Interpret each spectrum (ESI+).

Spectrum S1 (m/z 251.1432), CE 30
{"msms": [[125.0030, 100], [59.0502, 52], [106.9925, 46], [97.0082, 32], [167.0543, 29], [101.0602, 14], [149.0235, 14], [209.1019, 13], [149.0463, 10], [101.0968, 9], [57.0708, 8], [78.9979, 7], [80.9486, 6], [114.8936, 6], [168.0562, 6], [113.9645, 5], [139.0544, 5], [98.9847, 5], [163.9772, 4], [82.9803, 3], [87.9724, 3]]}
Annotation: Formula: undetermined. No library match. RT 1690 s.

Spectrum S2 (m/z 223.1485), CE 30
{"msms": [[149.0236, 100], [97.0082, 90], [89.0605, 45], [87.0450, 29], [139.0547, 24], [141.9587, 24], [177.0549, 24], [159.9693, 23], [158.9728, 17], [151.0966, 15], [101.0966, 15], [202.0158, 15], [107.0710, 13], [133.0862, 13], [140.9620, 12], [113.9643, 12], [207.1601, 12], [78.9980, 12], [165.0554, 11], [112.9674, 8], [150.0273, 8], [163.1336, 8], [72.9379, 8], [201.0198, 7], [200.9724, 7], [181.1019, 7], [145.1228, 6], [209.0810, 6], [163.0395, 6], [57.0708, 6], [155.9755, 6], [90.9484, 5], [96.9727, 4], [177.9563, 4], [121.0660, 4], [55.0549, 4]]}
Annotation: Formula: undetermined. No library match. RT 1692 s.

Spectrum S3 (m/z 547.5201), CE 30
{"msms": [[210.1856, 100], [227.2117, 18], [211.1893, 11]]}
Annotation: Tentative formulas, best first: C35H67N2O2+ (score 0.75, explains 35%). Under C35H67N2O2+: fragments: 227.2117 C13H27N2O+, 210.1856 C13H24NO+. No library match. RT 1709 s.

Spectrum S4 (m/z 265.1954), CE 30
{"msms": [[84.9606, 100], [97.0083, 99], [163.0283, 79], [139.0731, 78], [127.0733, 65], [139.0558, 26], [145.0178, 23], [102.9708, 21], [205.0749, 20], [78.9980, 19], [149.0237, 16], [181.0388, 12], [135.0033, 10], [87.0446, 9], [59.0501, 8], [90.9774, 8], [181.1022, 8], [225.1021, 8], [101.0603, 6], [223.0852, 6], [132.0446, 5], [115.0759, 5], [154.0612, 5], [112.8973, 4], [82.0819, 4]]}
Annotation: Formula: undetermined. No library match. RT 1742 s.

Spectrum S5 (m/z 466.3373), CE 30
{"msms": [[89.0606, 100, "C4H9O2+"], [133.0865, 65, "C6H13O3+"], [363.0245, 29], [362.0275, 22], [177.1128, 19, "C8H17O4+"], [91.0579, 15], [87.0449, 14, "C4H7O2+"], [361.0273, 13], [80.0553, 12], [102.0682, 11], [124.0814, 11], [93.0552, 10, "C3H9O3+"], [149.1179, 9, "C7H17O3+"], [73.0291, 9, "C3H5O2+"], [69.0706, 8, "C5H9+"], [364.0235, 7], [155.0997, 6], [73.0476, 6], [87.0815, 5, "C5H11O+"], [146.0941, 5], [167.0563, 4, "C5H11O6+"], [150.0447, 4], [106.8758, 4], [137.8268, 4], [73.0656, 4]]}
Annotation: Ion formula probably C23H48NO8+. The call may need more than this one scan. RT 1749 s.

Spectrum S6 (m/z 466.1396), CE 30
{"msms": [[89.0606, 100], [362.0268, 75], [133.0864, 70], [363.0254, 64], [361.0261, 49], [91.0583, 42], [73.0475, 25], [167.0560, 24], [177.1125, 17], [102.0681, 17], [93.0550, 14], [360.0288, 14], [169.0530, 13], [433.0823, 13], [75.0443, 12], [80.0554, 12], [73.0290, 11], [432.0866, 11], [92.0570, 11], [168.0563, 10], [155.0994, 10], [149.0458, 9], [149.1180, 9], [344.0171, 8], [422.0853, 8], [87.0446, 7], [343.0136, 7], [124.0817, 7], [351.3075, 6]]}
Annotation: Formula: undetermined. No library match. The spectrum may be mixed. RT 1753 s.

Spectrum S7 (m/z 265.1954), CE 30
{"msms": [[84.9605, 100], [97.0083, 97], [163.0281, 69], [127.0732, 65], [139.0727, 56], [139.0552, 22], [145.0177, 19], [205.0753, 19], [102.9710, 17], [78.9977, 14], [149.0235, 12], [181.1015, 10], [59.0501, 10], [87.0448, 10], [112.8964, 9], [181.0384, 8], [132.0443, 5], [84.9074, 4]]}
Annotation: Formula: undetermined. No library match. RT 1763 s.

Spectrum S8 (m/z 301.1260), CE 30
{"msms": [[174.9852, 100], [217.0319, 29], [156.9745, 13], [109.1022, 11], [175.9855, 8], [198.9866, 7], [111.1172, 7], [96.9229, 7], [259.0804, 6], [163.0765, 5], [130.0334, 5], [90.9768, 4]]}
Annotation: Tentative formulas, best first: C12H22NaO7+ (score 0.17, explains 52%); C18H21O2S+ (score 0.14, explains 43%). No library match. RT 1767 s.

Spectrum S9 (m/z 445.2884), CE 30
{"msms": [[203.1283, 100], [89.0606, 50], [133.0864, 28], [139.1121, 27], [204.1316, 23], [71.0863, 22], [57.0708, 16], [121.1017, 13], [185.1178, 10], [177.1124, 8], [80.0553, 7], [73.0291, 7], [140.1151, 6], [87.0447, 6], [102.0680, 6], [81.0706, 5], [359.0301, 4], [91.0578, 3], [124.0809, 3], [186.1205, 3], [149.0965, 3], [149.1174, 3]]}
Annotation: Formula: undetermined. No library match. The spectrum may be mixed. RT 1778 s.

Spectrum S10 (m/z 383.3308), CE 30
{"msms": [[383.3312, 100, "C27H43O+ (precursor)"], [247.2429, 17, "C18H31+"], [81.0707, 13, "C6H9+"], [163.1489, 8, "C12H19+"], [135.1167, 8, "C10H15+"], [95.0861, 8, "C7H11+"], [161.0968, 7, "C11H13O+"], [175.1120, 6, "C12H15O+"], [121.1015, 5, "C9H13+"], [248.2441, 5], [83.0863, 5, "C6H11+"], [109.1018, 4, "C8H13+"], [97.0650, 4, "C6H9O+"], [123.1173, 3, "C9H15+"], [191.1795, 3, "C14H23+"], [69.0708, 3, "C5H9+"], [149.1330, 3, "C11H17+"], [177.1649, 3, "C13H21+"], [67.0554, 3], [130.1316, 3], [125.1214, 3], [151.1479, 2, "C11H19+"], [111.1172, 2, "C8H15+"], [57.0707, 2, "C4H9+"], [81.9244, 2], [56.0489, 2], [84.9855, 2]]}
Annotation: Ion C27H43O+, likely [M+H]+ of C27H42O; structure open. Likely class: Steroids and steroid derivatives. RT 1796 s.
Candidates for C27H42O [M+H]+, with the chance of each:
  CC(C)CCCC(C)C1CCC2C3=CC=C4CC(=O)CCC4(C)C3CCC21C, p=0.30
  other, p=0.70

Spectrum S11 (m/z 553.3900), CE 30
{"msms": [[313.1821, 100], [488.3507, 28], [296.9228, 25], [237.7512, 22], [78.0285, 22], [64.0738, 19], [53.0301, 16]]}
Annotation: The ion is C30H58NaO5S+. Another ion of the same compound would help confirm this. RT 1824 s.

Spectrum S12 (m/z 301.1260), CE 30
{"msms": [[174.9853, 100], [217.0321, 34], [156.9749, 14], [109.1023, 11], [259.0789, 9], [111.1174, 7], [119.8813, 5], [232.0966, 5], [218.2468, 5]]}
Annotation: Tentative formulas, best first: C12H22NaO7+ (score 0.39, explains 72%); C18H21O2S+ (score 0.10, explains 61%). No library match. RT 1856 s.

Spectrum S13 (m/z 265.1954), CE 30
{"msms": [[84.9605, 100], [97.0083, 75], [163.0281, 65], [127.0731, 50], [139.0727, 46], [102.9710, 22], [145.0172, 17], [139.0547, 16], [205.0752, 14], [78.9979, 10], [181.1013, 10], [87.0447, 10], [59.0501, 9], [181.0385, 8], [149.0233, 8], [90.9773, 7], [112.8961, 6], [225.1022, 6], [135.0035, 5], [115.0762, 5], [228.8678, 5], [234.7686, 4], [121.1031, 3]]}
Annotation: Formula: undetermined. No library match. The spectrum may be mixed. RT 1868 s.

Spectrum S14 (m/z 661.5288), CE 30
{"msms": [[236.2371, 100, "C16H30N+"], [518.4921, 72], [536.5041, 58, "C34H66NO3+"], [519.4958, 45], [537.5049, 38], [324.2899, 31, "C20H38NO2+"], [488.4812, 19], [552.1837, 18], [645.7250, 14], [237.2406, 14], [505.6834, 14], [295.0989, 14], [437.2415, 13], [158.0159, 13]]}
Annotation: Tentatively the lipid PE-Cer 34:1;O2 (C36H73N2O6P, [M+H]+). RT 1873 s.

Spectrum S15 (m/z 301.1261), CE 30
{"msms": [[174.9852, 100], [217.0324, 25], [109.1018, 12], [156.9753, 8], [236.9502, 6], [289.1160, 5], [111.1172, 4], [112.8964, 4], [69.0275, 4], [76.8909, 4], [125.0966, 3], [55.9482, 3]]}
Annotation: Tentative formulas, best first: C12H22NaO7+ (score 0.26, explains 67%); C18H21O2S+ (score 0.15, explains 60%). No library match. RT 1891 s.

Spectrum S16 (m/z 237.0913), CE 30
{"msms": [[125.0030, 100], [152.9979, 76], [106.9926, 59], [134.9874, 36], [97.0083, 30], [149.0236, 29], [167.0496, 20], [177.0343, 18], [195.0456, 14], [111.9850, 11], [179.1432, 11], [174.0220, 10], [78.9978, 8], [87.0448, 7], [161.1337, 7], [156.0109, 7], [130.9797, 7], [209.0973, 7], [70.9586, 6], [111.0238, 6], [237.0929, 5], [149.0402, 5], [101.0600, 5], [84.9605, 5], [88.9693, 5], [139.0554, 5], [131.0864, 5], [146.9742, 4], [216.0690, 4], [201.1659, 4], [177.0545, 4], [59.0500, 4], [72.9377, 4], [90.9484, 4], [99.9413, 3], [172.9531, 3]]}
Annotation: Formula: undetermined. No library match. The spectrum may be mixed. RT 1892 s.

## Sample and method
Source given for the study: Reticulitermes speratus
Acquired on: Q Exactive
This injection: sex: male; isolate: PKMC_MT548; tissue: Primary king midgut content; organism: Reticulitermes speratus
